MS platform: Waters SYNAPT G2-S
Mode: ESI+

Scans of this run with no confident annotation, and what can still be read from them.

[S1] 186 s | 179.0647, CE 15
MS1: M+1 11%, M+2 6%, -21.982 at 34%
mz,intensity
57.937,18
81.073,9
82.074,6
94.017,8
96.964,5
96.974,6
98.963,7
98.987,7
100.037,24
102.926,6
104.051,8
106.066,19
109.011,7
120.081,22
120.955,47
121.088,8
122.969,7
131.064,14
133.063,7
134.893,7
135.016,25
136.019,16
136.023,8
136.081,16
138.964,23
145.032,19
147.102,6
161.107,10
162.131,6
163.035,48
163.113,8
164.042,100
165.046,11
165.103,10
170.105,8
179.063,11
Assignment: Best ion formula, uncertain: C9H11N2S+. This spectrum alone may not be enough to confirm it. Some main peaks are unassigned, so the spectrum may be mixed.

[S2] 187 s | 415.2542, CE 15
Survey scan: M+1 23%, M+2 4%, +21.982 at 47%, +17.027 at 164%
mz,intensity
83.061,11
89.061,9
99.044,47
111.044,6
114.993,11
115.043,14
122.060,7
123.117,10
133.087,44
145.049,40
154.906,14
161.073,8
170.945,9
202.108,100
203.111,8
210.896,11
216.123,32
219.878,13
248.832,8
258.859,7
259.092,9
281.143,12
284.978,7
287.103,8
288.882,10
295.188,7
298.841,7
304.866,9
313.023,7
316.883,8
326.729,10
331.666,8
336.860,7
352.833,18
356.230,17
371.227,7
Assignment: Candidate ion formulas, none certain: C19H35N4O6+ (65% of fragment height). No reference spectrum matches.

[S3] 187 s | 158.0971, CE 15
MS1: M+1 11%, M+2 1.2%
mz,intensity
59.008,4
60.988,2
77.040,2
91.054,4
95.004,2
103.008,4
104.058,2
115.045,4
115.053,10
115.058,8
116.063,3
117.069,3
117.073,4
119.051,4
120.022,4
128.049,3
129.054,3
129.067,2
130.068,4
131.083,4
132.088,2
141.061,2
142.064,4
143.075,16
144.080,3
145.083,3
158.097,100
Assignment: Best ion formula, uncertain: C11H12N+. This spectrum alone may not be enough to confirm it.

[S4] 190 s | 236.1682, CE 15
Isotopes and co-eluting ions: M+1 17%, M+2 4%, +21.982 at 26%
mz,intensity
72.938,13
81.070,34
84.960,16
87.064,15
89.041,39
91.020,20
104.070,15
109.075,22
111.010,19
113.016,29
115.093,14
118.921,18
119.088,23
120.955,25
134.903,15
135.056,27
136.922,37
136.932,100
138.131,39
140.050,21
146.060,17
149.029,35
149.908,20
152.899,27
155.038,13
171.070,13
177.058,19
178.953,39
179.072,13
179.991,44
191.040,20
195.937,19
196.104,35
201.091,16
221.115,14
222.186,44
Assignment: No formula scored well. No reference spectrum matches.

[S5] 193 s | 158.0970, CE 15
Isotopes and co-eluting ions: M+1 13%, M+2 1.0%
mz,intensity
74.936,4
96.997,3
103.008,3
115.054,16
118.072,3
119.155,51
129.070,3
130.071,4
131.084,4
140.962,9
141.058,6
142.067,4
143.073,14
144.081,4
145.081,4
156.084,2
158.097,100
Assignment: Best ion formula, uncertain: C11H12N+. This spectrum alone may not be enough to confirm it.

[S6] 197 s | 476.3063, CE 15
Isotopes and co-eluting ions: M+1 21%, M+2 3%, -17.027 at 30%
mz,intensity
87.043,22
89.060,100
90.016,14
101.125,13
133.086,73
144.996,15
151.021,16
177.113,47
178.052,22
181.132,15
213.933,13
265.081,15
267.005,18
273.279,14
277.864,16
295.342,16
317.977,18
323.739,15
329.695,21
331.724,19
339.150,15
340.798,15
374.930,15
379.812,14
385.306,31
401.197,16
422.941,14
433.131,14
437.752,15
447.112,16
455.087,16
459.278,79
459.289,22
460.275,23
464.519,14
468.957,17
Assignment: Best ion formula, uncertain: C20H46NO11+. Some main peaks are unassigned, so the spectrum may be mixed.

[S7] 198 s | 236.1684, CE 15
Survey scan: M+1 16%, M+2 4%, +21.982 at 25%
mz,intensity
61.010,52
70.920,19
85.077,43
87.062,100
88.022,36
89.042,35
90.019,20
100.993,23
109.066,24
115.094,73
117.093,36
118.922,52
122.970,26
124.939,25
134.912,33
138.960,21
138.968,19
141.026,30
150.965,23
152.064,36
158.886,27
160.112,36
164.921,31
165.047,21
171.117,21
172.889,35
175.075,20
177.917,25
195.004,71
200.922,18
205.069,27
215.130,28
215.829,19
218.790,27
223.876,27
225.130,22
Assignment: No formula scored well. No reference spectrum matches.

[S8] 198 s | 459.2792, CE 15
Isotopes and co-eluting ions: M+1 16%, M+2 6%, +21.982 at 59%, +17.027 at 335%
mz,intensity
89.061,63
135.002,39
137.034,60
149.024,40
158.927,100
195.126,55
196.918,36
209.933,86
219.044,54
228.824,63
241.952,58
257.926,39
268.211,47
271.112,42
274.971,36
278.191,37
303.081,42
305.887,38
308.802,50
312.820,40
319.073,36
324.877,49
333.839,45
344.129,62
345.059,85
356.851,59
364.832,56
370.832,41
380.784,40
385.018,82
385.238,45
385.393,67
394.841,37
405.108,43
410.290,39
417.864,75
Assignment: Best ion formula, uncertain: C20H43O11+. Another ion of the same compound would help confirm this. Some main peaks are unassigned, so the spectrum may be mixed.

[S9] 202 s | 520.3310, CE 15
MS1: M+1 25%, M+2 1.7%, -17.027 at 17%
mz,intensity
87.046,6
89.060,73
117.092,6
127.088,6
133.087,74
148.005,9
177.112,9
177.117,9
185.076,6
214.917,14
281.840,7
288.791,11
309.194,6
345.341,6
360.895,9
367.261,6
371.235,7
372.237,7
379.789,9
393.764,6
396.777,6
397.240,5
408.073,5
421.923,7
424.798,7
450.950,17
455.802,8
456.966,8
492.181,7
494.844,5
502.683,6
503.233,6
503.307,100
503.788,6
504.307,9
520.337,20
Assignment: Likely undecaethylene glycol, OCCOCCOCCOCCOCCOCCOCCOCCOCCOCCOCCO (C22H46O12, [M+NH4]+). Estimated probability 0.83.
Structure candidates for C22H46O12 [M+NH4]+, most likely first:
  undecaethylene glycol, OCCOCCOCCOCCOCCOCCOCCOCCOCCOCCOCCO: 0.83
  none of these: 0.17
Annotated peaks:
  m/z 89.060 C4H9O2+ (piece *CCOCCO)
  m/z 117.092 C6H13O2+
  m/z 133.087 C6H13O3+ (piece *CCOCCOCCO)
  m/z 177.112 C8H17O4+ (piece *CCOCCOCCOCCO)
  m/z 372.237 C19H34NO6+
  m/z 503.307 C22H47O12+ (loss of NH3)
  m/z 520.337 C22H50NO12+ precursor

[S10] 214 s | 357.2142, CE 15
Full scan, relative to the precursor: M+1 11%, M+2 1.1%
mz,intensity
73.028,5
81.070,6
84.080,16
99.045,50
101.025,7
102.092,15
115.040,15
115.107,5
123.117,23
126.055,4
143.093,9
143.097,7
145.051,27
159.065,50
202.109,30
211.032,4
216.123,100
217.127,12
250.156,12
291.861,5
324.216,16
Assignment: Reads as magnesium adduct ion (MgC17H34N2O2Cl+). Estimated probability 0.51.

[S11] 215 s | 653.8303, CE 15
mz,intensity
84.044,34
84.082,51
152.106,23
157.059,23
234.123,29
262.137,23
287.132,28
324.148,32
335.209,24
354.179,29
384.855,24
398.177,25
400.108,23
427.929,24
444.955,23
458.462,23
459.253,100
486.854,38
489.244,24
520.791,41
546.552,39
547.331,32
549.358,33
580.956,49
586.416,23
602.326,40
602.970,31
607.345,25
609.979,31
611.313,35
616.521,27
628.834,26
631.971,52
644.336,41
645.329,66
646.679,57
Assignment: No formula scored well. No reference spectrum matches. The spectrum may be mixed.

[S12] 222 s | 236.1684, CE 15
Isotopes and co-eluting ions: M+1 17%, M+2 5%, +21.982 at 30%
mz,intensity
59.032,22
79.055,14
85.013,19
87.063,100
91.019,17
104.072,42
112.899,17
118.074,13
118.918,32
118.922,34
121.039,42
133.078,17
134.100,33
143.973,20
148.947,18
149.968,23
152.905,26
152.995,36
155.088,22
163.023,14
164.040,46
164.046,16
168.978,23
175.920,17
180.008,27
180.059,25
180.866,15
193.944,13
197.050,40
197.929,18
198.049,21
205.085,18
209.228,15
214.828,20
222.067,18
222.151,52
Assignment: No formula scored well. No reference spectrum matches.

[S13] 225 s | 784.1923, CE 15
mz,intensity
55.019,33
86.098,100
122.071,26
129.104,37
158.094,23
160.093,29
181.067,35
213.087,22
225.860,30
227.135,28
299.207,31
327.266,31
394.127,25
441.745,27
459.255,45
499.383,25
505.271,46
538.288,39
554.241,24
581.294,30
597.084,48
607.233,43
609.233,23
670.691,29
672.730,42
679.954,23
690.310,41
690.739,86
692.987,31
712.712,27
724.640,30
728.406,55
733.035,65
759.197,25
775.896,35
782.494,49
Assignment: No formula scored well. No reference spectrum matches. The spectrum may be mixed.

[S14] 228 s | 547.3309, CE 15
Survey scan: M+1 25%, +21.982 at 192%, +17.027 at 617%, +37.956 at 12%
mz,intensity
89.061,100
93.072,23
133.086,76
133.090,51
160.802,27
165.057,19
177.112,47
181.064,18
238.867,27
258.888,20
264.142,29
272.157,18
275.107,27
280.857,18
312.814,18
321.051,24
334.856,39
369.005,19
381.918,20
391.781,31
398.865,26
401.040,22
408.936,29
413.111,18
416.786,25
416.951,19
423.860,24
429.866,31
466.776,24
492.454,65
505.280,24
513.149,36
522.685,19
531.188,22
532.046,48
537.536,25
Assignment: Best ion formula, uncertain: C24H51O13+. Some main peaks are unassigned, so the spectrum may be mixed.

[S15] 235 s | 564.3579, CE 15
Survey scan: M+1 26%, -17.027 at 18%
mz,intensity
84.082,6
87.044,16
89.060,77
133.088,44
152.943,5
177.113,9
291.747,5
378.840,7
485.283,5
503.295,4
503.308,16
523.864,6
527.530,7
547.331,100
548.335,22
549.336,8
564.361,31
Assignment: Likely dodecaethylene glycol, OCCOCCOCCOCCOCCOCCOCCOCCOCCOCCOCCOCCO (C24H50O13, [M+NH4]+). Estimated probability 0.81.
Structure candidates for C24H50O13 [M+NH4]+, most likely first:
  dodecaethylene glycol, OCCOCCOCCOCCOCCOCCOCCOCCOCCOCCOCCOCCO: 0.81
  none of these: 0.19
Annotated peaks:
  m/z 87.044 C4H7O2+
  m/z 89.060 C4H9O2+ (piece *CCOCCO)
  m/z 177.113 C8H17O4+ (piece *CCOCCOCCOCCO)
  m/z 503.308 C22H47O12+ (piece *OCCOCCOCCOCCOCCOCCOCCOCCOCCOCCOCCO)
  m/z 547.331 C24H51O13+ (loss of NH3)
  m/z 564.361 C24H54NO13+ precursor

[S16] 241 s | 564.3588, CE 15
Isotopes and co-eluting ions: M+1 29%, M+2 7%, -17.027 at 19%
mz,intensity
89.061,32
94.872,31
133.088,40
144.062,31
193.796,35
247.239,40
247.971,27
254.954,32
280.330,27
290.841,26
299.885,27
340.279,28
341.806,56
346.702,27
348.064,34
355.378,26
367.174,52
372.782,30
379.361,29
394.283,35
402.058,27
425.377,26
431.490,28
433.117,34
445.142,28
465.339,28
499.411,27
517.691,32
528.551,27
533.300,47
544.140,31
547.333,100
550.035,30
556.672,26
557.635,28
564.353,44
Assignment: Composition C24H54NO13+; not identified further. This scan alone may not settle the call. Some main peaks are unassigned, so the spectrum may be mixed.
